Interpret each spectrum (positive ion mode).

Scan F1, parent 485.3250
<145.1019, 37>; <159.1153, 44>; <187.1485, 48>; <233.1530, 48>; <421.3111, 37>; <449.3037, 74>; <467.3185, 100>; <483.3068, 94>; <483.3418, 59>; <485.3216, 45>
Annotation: Tentative composition C30H45O5+. Observed at 7.2 min.

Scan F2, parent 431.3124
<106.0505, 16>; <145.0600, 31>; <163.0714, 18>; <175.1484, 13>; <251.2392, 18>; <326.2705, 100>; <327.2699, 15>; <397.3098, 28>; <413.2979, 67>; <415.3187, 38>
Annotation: Tentative composition C22H43N2O6+. Observed at 7.2 min.
Peak formulas, by exact mass: 413.2979: C22H41N2O5+; 326.2705: C19H36NO3+; 175.1484: C13H19+; 163.0714: C5H11N2O4+; 145.0600: C5H9N2O3+; 106.0505: C3H8NO3+

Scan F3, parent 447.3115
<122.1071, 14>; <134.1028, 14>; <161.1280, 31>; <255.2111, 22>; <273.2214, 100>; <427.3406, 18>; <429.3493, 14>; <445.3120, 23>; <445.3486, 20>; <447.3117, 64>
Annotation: C27H43O5+; most likely C27H42O5 as [M+H]+. No structure assigned. Observed at 7.2 min.

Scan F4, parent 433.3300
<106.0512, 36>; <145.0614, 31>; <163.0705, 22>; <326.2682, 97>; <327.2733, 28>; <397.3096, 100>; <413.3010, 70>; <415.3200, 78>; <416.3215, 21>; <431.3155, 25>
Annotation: Composition C27H45O4+; not identified further. Observed at 7.3 min.

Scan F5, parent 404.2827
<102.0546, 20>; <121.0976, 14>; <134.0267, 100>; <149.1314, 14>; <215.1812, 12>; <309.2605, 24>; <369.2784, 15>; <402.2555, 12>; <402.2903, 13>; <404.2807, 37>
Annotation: Tentative composition C21H42NO4S+. Observed at 7.3 min.
Peak formulas, by exact mass: 404.2807: C21H42NO4S+ (precursor); 309.2605: C20H37S+; 149.1314: C11H17+; 134.0267: C4H8NO2S+; 102.0546: C4H8NO2+

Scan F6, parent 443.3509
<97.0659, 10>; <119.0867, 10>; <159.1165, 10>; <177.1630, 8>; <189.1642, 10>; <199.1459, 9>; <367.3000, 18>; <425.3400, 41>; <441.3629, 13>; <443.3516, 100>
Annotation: C29H47O3+; most likely C29H46O3 as [M+H]+. No structure assigned. Observed at 7.3 min.
Peak formulas, by exact mass: 443.3516: C29H47O3+ (precursor); 425.3400: C29H45O2+; 367.3000: C26H39O+; 189.1642: C14H21+; 177.1630: C13H21+; 159.1165: C12H15+; 119.0867: C9H11+; 97.0659: C6H9O+

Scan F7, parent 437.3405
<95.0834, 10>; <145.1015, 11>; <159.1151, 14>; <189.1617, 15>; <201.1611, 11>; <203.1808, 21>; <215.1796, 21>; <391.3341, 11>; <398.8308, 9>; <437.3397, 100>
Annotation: Composition C30H45O2+; not identified further. Observed at 7.3 min.

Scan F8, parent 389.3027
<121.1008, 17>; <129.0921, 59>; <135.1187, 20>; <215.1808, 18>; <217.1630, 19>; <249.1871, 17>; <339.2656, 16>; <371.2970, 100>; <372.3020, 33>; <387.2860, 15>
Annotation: Composition C25H41O3+; not identified further. A better scan would help confirm this. Observed at 7.4 min.
Peak formulas, by exact mass: 371.2970: C25H39O2+; 215.1808: C16H23+; 129.0921: C7H13O2+; 121.1008: C9H13+
Candidates for C25H40O3 [M+H]+, with the chance of each: COC(=O)CCC(C)C1CCC2C3CCC4CC(O)CCC4(C)C3=CCC12C: 7%; COC(=O)CCC(C)C1CCC2C3CC=C4CC(O)CCC4(C)C3CCC12C: 6%; COC1CCC2(C)C(=CCC3C2CCC2(C)C(C(C)CCC(=O)O)CCC32)C1: 3%; not listed: 84%

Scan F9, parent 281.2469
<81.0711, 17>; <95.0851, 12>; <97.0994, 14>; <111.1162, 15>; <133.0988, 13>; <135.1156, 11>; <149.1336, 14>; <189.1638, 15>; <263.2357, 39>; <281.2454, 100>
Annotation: Composition C18H33O2+; not identified further. Observed at 7.4 min.

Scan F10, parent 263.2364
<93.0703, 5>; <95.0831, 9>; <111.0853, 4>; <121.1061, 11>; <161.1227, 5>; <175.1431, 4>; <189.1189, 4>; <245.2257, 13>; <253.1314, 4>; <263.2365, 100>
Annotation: Composition C18H31O+; not identified further. Observed at 7.4 min.

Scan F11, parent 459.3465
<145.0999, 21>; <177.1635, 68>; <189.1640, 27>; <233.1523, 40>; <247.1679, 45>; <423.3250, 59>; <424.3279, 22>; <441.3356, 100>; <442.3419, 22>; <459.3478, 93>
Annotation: C29H47O4+; most likely C29H46O4 as [M+H]+. No structure assigned. Observed at 7.4 min.
Peak formulas, by exact mass: 459.3478: C29H47O4+ (precursor); 441.3356: C29H45O3+; 423.3250: C29H43O2+; 247.1679: C16H23O2+; 233.1523: C15H21O2+; 189.1640: C14H21+; 177.1635: C13H21+

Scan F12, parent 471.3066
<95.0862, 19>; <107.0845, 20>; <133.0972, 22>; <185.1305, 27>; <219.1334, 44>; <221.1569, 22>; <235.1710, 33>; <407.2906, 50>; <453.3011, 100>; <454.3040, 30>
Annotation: Losses from the precursor: CH2O2 + H2O to 407.2906. Fragments with one fitting formula: 95.0862 C7H11+. Formula: undetermined. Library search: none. Observed at 7.5 min.

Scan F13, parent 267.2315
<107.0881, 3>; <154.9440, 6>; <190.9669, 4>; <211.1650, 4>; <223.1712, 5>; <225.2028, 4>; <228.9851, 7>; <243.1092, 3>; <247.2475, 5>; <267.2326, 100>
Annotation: Formula: undetermined. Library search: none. Observed at 7.5 min.

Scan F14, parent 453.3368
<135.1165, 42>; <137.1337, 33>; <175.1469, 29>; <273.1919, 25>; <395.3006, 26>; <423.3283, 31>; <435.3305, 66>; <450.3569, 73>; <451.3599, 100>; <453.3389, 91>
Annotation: Composition C30H45O3+; not identified further. Some main peaks are unassigned, so the spectrum may be mixed. Observed at 7.5 min.

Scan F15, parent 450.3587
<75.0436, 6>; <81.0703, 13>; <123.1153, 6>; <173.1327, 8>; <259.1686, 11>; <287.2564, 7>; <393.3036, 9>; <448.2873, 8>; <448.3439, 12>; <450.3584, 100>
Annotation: Tentative composition C27H48NO4+. Observed at 7.5 min.

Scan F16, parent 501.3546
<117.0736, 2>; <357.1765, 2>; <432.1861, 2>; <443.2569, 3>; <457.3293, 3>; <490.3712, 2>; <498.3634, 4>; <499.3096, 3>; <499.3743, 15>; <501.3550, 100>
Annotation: Composition C29H50NaO5+; not identified further. This ion alone may not settle the call. Observed at 7.5 min.

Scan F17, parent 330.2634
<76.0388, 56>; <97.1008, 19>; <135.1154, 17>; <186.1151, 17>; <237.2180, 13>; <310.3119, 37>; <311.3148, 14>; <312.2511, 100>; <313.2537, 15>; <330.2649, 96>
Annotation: Tentatively 3-hydroxyhexadecanoyl glycine, CCCCCCCCCCCCCC(O)CC(=O)NCC(=O)O or a related isomer (C18H35NO4, [M+H]+). Observed at 7.6 min.
Peak formulas, by exact mass: 330.2649: C18H36NO4+ (precursor); 312.2511: C18H34NO3+; 97.1008: C7H13+; 76.0388: C2H6NO2+
Candidates for C18H35NO4 [M+H]+, with the chance of each: 3-hydroxyhexadecanoyl glycine, CCCCCCCCCCCCCC(O)CC(=O)NCC(=O)O: 21%; not listed: 79%

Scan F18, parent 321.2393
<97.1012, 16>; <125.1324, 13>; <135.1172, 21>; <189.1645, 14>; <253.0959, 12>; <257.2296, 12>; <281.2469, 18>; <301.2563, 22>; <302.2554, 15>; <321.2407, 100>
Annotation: Tentative composition C18H34NaO3+. This ion alone may not settle the call. Observed at 7.6 min.

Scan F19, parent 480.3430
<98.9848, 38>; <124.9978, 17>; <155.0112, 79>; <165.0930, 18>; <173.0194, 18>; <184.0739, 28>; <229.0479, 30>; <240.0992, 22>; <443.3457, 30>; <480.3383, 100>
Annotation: Formula: undetermined. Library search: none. Observed at 7.6 min.

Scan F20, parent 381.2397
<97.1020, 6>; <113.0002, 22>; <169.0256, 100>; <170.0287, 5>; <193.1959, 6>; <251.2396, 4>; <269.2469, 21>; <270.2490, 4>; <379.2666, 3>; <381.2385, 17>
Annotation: Tentative composition C18H38O6P+. A better scan would help confirm this. Observed at 7.6 min.
Peak formulas, by exact mass: 381.2385: C18H38O6P+ (precursor); 269.2469: C17H33O2+; 193.1959: C14H25+; 169.0256: C4H10O5P+; 113.0002: CH6O4P+; 97.1020: C7H13+

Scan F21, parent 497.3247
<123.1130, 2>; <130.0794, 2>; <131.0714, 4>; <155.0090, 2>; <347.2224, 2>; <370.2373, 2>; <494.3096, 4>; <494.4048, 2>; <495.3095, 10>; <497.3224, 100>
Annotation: Formula: undetermined. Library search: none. Observed at 7.6 min.

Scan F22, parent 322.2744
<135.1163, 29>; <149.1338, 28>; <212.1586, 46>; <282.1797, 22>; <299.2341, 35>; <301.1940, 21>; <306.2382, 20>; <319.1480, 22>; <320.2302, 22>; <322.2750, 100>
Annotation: Composition C20H36NO2+; not identified further. Observed at 7.6 min.

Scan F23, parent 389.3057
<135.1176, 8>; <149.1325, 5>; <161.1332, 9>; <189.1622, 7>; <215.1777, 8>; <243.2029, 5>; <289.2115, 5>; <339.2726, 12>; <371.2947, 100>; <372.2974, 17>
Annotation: Composition C25H41O3+; not identified further. Likely class: Steroids and steroid derivatives. A better scan would help confirm this. Observed at 7.7 min.
Peak formulas, by exact mass: 371.2947: C25H39O2+; 161.1332: C12H17+; 149.1325: C11H17+; 135.1176: C10H15+
Candidates for C25H42O4 [M+H-H2O]+, with the chance of each: Methyl Deoxycholate, COC(=O)CCC(C)C1CCC2C3CCC4CC(O)CCC4(C)C3CC(O)C12C: 20%; COC1CCC2(C)C(CCC3C2CC(O)C2(C)C(C(C)CCC(=O)O)CCC32)C1: 3%; not listed: 77%

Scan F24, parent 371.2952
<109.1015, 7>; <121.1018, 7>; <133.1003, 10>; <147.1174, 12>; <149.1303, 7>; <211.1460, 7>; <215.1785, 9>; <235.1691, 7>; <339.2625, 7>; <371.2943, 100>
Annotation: [M+H-2H2O]+ of C25H42O4; probably Methyl Deoxycholate, COC(=O)CCC(C)C1CCC2C3CCC4CC(O)CCC4(C)C3CC(O)C12C or a near isomer. Likely class: Steroids and steroid derivatives. Observed at 7.7 min.
Peak formulas, by exact mass: 371.2943: C25H39O2+ (precursor); 235.1691: C15H23O2+; 215.1785: C16H23+; 147.1174: C11H15+; 133.1003: C10H13+; 121.1018: C9H13+; 109.1015: C8H13+
Candidates, with the chance of each: Methyl Deoxycholate, COC(=O)CCC(C)C1CCC2C3CCC4CC(O)CCC4(C)C3CC(O)C12C as [M+H-2H2O]+: 24%; COC1CCC2(C)C(CCC3C2CC(O)C2(C)C(C(C)CCC(=O)O)CCC32)C1 as [M+H-2H2O]+: 7%; COC1CC2C(CCC3CC(O)CCC32C)C2CCC(C(C)CCC(=O)O)C12C as [M+H-2H2O]+: 5%; COC(=O)CCC(C)C1CCC2C3CCC4C=CCCC4(C)C3CC(O)C12C as [M+H-H2O]+: 4%; not listed: 60%

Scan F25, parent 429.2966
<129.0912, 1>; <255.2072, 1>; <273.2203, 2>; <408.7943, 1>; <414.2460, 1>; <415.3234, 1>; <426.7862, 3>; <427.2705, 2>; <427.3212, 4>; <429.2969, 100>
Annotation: Composition C25H42NaO4+; not identified further. This ion alone may not settle the call. Observed at 7.8 min.

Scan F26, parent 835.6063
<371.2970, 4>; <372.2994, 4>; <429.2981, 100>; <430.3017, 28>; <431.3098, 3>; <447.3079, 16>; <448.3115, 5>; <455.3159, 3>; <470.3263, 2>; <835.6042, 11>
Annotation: Tentative composition C50H84NaO8+. Likely class: Steroids and steroid derivatives. Observed at 7.8 min.

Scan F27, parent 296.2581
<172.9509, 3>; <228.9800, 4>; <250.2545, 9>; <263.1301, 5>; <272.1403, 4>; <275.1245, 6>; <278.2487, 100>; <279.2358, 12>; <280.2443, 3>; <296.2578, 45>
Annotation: Composition C18H34NO2+; not identified further. Observed at 7.8 min.
Peak formulas, by exact mass: 296.2578: C18H34NO2+ (precursor); 278.2487: C18H32NO+; 250.2545: C17H32N+

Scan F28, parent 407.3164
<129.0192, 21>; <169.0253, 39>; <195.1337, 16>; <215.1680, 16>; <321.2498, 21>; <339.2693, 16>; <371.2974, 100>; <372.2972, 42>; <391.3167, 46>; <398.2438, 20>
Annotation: C25H43O4+; most likely C25H42O4 as [M+H]+. No structure assigned. Some main peaks are unassigned, so the spectrum may be mixed. Observed at 7.8 min.

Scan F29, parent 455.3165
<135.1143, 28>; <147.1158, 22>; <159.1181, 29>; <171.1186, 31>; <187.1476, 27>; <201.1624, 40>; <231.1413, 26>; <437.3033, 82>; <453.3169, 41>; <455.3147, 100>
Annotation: Composition C29H43O4+; not identified further. Observed at 7.9 min.

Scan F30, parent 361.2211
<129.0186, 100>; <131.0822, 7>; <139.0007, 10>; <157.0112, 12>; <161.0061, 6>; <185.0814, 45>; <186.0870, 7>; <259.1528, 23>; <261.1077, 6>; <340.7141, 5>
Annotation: Tentatively Tributyl citrate, CCCCOC(=O)CC(O)(CC(=O)OCCCC)C(=O)OCCCC (C18H32O7, [M+H]+). Likely class: Carboxylic acids and derivatives. Observed at 7.9 min.
Peak formulas, by exact mass: 259.1528: C13H23O5+; 185.0814: C9H13O4+; 129.0186: C5H5O4+
Candidates for C18H32O7 [M+H]+, with the chance of each: Tributyl citrate, CCCCOC(=O)CC(O)(CC(=O)OCCCC)C(=O)OCCCC: 61%; tris(2-methylpropyl) 2-hydroxypropane-1,2,3-tricarboxylate, CC(C)COC(=O)CC(O)(CC(=O)OCC(C)C)C(=O)OCC(C)C: 11%; not listed: 28%

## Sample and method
Source: Mus musculus
Mass spectrometer: maXis
Study design: Metabolomics of a mouse model of autism induced by maternal immune stimulation (poly I:C) in pregnant mice, with offspring or dams carrying or not Streptococcus colonization. Many tissues and biofluids (feces, brain, liver, placenta, intestine, serum, urine) were sampled.
Material: cecum
Project: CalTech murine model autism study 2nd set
